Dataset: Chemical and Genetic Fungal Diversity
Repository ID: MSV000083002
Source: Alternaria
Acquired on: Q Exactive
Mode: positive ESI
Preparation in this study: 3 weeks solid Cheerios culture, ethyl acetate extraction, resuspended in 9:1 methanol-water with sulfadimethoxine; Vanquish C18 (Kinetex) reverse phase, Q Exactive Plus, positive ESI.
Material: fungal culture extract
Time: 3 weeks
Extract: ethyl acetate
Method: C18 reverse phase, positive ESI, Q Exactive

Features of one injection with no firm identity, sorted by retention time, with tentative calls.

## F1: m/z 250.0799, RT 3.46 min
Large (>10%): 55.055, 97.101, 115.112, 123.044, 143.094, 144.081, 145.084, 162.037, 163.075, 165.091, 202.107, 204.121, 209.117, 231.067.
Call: Ion formula probably C9H13N3NaO4+. This spectrum alone may not be enough to confirm it.

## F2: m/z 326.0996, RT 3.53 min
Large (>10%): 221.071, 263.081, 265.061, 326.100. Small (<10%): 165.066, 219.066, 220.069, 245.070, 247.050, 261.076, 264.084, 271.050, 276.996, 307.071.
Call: Ion formula probably C16H17NNaO5+. Another ion of the same compound would help confirm this.

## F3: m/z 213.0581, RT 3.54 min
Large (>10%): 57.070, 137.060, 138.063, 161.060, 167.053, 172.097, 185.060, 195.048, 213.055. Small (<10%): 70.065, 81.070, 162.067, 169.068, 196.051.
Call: Ion formula probably C10H13O3S+. Another ion of the same compound would help confirm this. Estimated probability 0.60.
Peak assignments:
  195.048 = C10H11O2S+ loss of H2O
  169.068 = C9H13OS+ loss of CO2
  167.053 = C9H11OS+ loss of CH2O2
  161.060 = C10H9O2+ loss of H4OS
  137.060 = C8H9O2+ loss of C2H4OS
  81.070 = C6H9+
  57.070 = C4H9+

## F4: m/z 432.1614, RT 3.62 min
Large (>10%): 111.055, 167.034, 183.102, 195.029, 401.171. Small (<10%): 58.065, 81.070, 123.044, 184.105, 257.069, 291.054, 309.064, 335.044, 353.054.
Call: Low-mass fragments fit 123.044 C7H7O2+, 111.055 C5H7N2O+, 81.070 C6H9+.

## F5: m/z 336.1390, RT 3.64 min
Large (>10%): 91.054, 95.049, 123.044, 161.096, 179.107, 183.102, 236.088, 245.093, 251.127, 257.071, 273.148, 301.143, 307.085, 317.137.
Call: Low-mass fragments fit 123.044 C7H7O2+, 95.049 C6H7O+, 91.054 C7H7+. Often a marker: 91.054 (benzyl or tropylium); isomers are possible.

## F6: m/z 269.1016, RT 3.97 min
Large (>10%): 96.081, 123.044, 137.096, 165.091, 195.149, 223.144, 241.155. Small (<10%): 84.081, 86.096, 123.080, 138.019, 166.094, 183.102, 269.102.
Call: Ion formula probably C13H17O6+. Estimated probability 0.76.
Peak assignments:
  269.102 = C13H17O6+ precursor
  183.102 = C10H15O3+ loss of C3H2O3
  165.091 = C10H13O2+
  137.096 = C9H13O+
  123.080 = C8H11O+
  123.044 = C7H7O2+

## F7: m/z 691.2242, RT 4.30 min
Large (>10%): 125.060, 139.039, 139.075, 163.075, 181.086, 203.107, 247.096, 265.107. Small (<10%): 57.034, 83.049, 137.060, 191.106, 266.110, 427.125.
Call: Low-mass fragments fit 139.039 C7H7O3+, 125.060 C7H9O2+, 83.049 C5H7O+. Candidate ion formulas, none certain: C34H35N4O12+ (score 0.17, explains 98%).

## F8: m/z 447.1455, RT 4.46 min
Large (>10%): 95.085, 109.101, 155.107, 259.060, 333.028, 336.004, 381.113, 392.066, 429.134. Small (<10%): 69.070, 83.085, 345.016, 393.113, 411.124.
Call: Losses from the precursor: H2O to 429.134. Low-mass fragments fit 155.107 C9H15O2+, 109.101 C8H13+, 95.085 C7H11+, 83.085 C6H11+, 69.070 C5H9+.

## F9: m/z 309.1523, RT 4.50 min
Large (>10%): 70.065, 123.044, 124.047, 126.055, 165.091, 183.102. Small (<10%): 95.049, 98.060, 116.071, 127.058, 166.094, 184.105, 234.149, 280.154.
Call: Ion formula C16H22NO5+; adduct and structure open. The selected precursor is its M+1 isotope peak. Estimated probability 0.95.

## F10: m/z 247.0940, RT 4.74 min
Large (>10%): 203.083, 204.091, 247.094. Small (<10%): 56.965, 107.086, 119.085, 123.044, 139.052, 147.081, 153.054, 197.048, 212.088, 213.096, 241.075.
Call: Ion formula C12H16NaO4+; adduct and structure open. Another ion of the same compound would help confirm this.

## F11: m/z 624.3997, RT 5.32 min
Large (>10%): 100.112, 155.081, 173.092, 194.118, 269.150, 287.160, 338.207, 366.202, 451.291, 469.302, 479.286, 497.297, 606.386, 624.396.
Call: Low-mass fragments fit 173.092 C7H13N2O3+, 155.081 C7H11N2O2+, 100.112 C6H14N+.

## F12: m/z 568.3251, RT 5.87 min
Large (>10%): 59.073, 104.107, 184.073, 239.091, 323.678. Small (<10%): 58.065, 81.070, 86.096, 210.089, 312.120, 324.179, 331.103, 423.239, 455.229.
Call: A weak lead: PC 18:1;O2, C26H50NO10P, [M+H]+. Estimated probability 0.63.
Peak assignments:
  423.239 = C23H35O7+
  312.120 = C11H23NO7P+
  239.091 = C12H15O5+
  210.089 = C7H17NO4P+
  184.073 = C5H15NO4P+
  104.107 = C5H14NO+
  86.096 = C5H12N+
  58.065 = C3H8N+

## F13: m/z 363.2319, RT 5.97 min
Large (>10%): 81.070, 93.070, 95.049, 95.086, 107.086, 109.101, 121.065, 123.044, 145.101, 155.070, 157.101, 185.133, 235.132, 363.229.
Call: Candidate ion formulas, none certain: C25H31O2+ (score 0.80, explains 86%). Assuming C25H31O2+: fragments: 185.133 C14H17+, 157.101 C12H13+, 145.101 C11H13+, 123.044 C7H7O2+, 121.065 C8H9O+, 109.101 C8H13+, 107.086 C8H11+, 95.086 C7H11+, 95.049 C6H7O+, 93.070 C7H9+, 81.070 C6H9+.

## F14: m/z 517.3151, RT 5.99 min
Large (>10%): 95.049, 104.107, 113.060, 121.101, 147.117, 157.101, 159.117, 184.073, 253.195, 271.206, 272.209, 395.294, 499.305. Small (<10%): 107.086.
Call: Losses from the precursor: H2O to 499.305. Low-mass fragments fit 159.117 C12H15+, 157.101 C12H13+, 147.117 C11H15+, 121.101 C9H13+, 113.060 C6H9O2+, 107.086 C8H11+, 104.107 C5H14NO+, 95.049 C6H7O+. Often a marker: 104.107 (choline); isomers are possible. Candidate ion formulas, none certain: C29H42N4NaO3+ (score 0.09, explains 100%).

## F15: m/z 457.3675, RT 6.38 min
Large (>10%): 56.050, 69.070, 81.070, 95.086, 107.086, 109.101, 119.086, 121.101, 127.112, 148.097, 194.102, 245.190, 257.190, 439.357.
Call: Ion C30H49O3+, likely [M+H]+ of C30H48O3; structure open. Estimated probability 0.79.
Peak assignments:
  439.357 = C30H47O2+ loss of H2O
  257.190 = C18H25O+
  245.190 = C17H25O+
  127.112 = C8H15O+
  121.101 = C9H13+
  119.086 = C9H11+
  109.101 = C8H13+
  107.086 = C8H11+
  95.086 = C7H11+
  81.070 = C6H9+
  69.070 = C5H9+

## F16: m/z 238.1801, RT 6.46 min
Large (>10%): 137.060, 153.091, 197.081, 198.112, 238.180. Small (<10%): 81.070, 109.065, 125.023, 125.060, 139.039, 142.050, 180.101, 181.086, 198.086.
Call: Ion formula probably C14H24NO2+. Another ion of the same compound would help confirm this. Some main peaks are unassigned, so the spectrum may be mixed.

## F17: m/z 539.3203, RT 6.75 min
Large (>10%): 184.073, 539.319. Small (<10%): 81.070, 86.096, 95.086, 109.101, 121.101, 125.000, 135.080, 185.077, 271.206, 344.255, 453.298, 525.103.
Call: Low-mass fragments fit 95.086 C7H11+, 86.096 C5H12N+.

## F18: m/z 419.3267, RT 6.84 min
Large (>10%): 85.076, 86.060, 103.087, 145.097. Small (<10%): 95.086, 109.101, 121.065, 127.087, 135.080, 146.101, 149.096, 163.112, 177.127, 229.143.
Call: Candidate ion formulas, none certain: C25H43N2O3+ (score 0.82, explains 91%). If right, neutral C25H42N2O3, [M+H]+. Assuming C25H43N2O3+: main product ions: 145.097 C6H13N2O2+, 135.080 C9H11O+, 127.087 C6H11N2O+, 103.087 C4H11N2O+, 86.060 C4H8NO+, 85.076 C4H9N2+.

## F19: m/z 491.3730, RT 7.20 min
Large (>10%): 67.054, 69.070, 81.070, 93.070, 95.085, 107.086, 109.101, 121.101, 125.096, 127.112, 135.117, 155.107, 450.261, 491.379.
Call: Low-mass fragments fit 155.107 C9H15O2+, 135.117 C10H15+, 127.112 C8H15O+, 125.096 C8H13O+, 121.101 C9H13+, 109.101 C8H13+, 107.086 C8H11+, 95.085 C7H11+, 93.070 C7H9+, 81.070 C6H9+, 69.070 C5H9+, 67.054 C5H7+.

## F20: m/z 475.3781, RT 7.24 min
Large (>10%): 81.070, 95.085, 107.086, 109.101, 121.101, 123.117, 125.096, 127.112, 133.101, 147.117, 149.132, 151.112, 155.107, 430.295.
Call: Ion formula C30H51O4+; adduct and structure open. Likely class: Prenol lipids. Estimated probability 1.00.
Peak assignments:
  155.107 = C9H15O2+
  151.112 = C10H15O+
  149.132 = C11H17+
  147.117 = C11H15+
  133.101 = C10H13+
  127.112 = C8H15O+
  125.096 = C8H13O+
  123.117 = C9H15+
  121.101 = C9H13+
  109.101 = C8H13+
  107.086 = C8H11+
  95.085 = C7H11+
  81.070 = C6H9+

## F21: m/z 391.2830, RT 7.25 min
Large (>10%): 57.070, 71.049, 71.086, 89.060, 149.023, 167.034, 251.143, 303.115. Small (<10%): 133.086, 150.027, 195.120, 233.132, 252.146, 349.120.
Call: Ion formula probably C24H39O4+. Likely class: Benzene and substituted derivatives. Estimated probability 0.68.
Peak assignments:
  167.034 = C8H7O4+
  149.023 = C8H5O3+
  71.086 = C5H11+
  71.049 = C4H7O+
  57.070 = C4H9+

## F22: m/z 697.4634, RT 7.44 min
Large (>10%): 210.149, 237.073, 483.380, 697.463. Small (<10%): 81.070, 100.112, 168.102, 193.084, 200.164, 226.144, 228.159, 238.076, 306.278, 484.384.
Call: Low-mass fragments fit 100.112 C6H14N+, 81.070 C6H9+.

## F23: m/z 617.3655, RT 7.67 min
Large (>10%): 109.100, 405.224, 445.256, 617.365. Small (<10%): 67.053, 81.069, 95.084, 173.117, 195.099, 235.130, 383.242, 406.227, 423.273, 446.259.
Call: Ion formula probably C31H49N6O7+. This spectrum alone may not be enough to confirm it. Estimated probability 0.71.
Peak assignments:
  617.365 = C31H49N6O7+ precursor
  445.256 = C22H33N6O4+
  423.273 = C24H39O6+
  405.224 = C19H29N6O4+
  383.242 = C21H35O6+
  235.130 = C10H15N6O+
  195.099 = C7H11N6O+
  173.117 = C9H17O3+
  67.053 = C5H7+

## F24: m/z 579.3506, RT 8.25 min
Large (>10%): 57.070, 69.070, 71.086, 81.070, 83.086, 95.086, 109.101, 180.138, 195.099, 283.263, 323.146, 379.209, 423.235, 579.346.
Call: Low-mass fragments fit 109.101 C8H13+, 95.086 C7H11+, 83.086 C6H11+, 81.070 C6H9+, 71.086 C5H11+, 69.070 C5H9+, 57.070 C4H9+. Candidate ion formulas, none certain: C30H52NaO9+ (score 0.14, explains 95%).

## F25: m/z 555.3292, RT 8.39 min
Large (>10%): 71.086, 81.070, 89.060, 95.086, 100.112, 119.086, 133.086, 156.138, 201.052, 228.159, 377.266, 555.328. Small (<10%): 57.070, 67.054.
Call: Low-mass fragments fit 156.138 C9H18NO+, 133.086 C6H13O3+, 119.086 C9H11+, 100.112 C6H14N+, 95.086 C7H11+, 89.060 C4H9O2+, 81.070 C6H9+, 71.086 C5H11+, 67.054 C5H7+, 57.070 C4H9+. Often a marker: 133.086 (polyethylene glycol unit), 89.060 (polyethylene glycol unit); isomers are possible.

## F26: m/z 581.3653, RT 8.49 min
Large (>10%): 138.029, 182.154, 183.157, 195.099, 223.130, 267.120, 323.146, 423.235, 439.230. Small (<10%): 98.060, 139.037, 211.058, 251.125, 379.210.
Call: Low-mass fragments fit 98.060 C5H8NO+.

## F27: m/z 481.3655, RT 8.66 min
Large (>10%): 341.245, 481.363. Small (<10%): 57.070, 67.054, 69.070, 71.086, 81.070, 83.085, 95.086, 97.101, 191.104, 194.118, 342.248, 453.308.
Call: Ion C30H50NaO3+, likely [M+Na]+ of C30H50O3; structure open. Another ion of the same compound would help confirm this. Estimated probability 0.81.
Peak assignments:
  481.363 = C30H50NaO3+ precursor
  341.245 = C21H34NaO2+
  191.104 = C10H16NaO2+
  97.101 = C7H13+
  95.086 = C7H11+
  83.085 = C6H11+
  81.070 = C6H9+
  71.086 = C5H11+
  69.070 = C5H9+
  67.054 = C5H7+
  57.070 = C4H9+

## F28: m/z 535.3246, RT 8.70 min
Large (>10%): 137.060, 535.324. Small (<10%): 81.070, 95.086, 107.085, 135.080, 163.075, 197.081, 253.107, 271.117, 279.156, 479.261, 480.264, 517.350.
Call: Ion C28H48NaO8+, likely [M+Na]+ of C28H48O8; structure open. Another ion of the same compound would help confirm this. Estimated probability 0.81.
Peak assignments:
  535.324 = C28H48NaO8+ precursor
  479.261 = C24H40NaO8+ loss of C4H8
  279.156 = C14H24NaO4+
  271.117 = C13H19O6+
  253.107 = C13H17O5+
  197.081 = C10H13O4+
  163.075 = C10H11O2+
  137.060 = C8H9O2+
  135.080 = C9H11O+
  95.086 = C7H11+
  81.070 = C6H9+

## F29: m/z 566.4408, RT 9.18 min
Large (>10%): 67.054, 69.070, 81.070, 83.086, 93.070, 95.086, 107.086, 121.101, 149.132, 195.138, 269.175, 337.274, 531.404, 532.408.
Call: Ion formula probably C33H60NO6+.
Peak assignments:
  531.404 = C33H55O5+ loss of H2O + NH3
  337.274 = C21H37O3+
  269.175 = C15H25O4+
  195.138 = C12H19O2+
  149.132 = C11H17+
  121.101 = C9H13+
  107.086 = C8H11+
  95.086 = C7H11+
  93.070 = C7H9+
  83.086 = C6H11+
  81.070 = C6H9+
  69.070 = C5H9+
  67.054 = C5H7+
